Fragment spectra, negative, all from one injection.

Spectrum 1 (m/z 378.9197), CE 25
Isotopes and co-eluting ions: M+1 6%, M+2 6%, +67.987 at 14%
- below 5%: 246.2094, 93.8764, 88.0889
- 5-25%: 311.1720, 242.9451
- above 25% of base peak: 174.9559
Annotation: Likely inorganic or metal-containing ion. RT 17.3 min.

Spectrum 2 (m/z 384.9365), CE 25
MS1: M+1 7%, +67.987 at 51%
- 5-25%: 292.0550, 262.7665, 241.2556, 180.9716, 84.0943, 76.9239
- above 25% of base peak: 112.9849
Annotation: Likely inorganic or metal-containing ion. RT 17.3 min.

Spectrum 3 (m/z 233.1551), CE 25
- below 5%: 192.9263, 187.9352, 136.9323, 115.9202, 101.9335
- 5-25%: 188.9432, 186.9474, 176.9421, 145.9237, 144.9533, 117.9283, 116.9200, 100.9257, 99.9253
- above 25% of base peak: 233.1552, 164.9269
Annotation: Likely inorganic or metal-containing ion. The spectrum may be mixed. RT 17.3 min.

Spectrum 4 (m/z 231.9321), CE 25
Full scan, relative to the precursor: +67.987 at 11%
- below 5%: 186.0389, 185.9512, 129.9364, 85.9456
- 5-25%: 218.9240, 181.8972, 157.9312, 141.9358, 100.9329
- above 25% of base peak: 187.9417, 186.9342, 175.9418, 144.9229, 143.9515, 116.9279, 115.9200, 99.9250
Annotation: Likely inorganic or metal-containing ion. RT 17.3 min.

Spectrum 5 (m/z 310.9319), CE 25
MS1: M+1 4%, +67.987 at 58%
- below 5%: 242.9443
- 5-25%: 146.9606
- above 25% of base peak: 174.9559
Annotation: Likely inorganic or metal-containing ion. RT 17.3 min.

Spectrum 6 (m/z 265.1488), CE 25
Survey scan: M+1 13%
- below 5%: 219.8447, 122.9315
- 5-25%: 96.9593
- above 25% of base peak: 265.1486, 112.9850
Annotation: Tentative composition C12H25O4S-. RT 17.3 min.

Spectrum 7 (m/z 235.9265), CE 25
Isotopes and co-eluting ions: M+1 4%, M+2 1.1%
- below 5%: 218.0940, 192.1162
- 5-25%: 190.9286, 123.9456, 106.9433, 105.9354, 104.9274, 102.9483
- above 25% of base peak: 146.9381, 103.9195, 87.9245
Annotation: Likely inorganic or metal-containing ion. RT 17.3 min.

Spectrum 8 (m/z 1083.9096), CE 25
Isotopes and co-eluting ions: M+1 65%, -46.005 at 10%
- above 25% of base peak: 1023.8879 [C61H120N2O7P- loss of C2H4O2], 739.6101, 573.1764, 304.0754 [C15H15NO4P-], 283.2660 [C18H35O2-], 277.9854, 209.8573, 128.1001, 111.0941 [C6H11N2-], 102.9893
Annotation: Tentative composition C63H124N2O9P-. This scan alone may not settle the call. RT 17.3 min.

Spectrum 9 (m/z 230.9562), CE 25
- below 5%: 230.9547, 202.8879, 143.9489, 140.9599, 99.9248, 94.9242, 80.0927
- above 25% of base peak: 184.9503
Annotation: Likely inorganic or metal-containing ion. RT 17.3 min.

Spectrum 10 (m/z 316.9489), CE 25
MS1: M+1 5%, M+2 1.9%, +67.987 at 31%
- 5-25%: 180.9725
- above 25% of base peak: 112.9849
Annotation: Probably not a sample metabolite as such: salt cluster ion, C5HO6F6Na2-. RT 17.4 min.

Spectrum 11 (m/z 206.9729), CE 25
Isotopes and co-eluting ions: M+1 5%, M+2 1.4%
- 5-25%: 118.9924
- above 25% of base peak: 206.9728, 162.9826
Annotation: Likely inorganic or metal-containing ion. RT 17.4 min.

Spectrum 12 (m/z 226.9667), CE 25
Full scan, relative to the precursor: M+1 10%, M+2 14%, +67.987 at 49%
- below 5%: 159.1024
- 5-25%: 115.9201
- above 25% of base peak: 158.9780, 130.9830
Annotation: Likely inorganic or metal-containing ion. RT 17.4 min.

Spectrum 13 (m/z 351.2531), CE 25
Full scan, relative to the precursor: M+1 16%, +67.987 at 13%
- 5-25%: 216.1249, 184.2219
- above 25% of base peak: 351.2534 [C19H36NaO4- (precursor)], 283.2651 [C18H35O2- loss of CHNaO2]
Annotation: Tentative composition C19H36NaO4-. This ion alone may not settle the call. RT 17.4 min.

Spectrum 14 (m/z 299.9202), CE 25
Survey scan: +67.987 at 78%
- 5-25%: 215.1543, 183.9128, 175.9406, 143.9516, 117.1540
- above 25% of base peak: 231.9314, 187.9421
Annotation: Likely inorganic or metal-containing ion. RT 17.4 min.

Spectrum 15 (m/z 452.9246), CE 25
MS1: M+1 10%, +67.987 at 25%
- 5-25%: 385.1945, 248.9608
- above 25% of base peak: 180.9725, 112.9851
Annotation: Likely inorganic or metal-containing ion. RT 17.4 min.

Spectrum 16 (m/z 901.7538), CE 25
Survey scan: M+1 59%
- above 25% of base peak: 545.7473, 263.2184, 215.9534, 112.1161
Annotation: Tentative composition C56H101O8-. Some main peaks are unassigned, so the spectrum may be mixed. RT 17.4 min.

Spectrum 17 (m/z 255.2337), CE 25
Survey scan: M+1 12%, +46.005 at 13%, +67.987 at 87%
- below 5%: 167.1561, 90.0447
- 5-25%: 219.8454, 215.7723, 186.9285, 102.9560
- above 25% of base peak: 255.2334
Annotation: Composition C16H31O2-; not identified further. This scan alone may not settle the call. RT 17.4 min.

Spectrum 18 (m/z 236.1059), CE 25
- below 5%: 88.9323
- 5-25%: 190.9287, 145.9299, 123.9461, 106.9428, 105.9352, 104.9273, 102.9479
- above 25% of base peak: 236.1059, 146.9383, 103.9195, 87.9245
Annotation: Likely inorganic or metal-containing ion. The spectrum may be mixed. RT 17.4 min.

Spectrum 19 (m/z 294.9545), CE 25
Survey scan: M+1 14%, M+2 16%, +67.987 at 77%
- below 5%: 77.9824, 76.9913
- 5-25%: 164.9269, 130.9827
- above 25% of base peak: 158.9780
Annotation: Likely inorganic or metal-containing ion. RT 17.4 min.

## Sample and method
Source: Homo sapiens
Acquired on: ABI Sciex 6600 TripleTOF
Material: Cultured cells
Strain: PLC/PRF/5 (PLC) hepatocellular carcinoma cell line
Genotype: wild type
Run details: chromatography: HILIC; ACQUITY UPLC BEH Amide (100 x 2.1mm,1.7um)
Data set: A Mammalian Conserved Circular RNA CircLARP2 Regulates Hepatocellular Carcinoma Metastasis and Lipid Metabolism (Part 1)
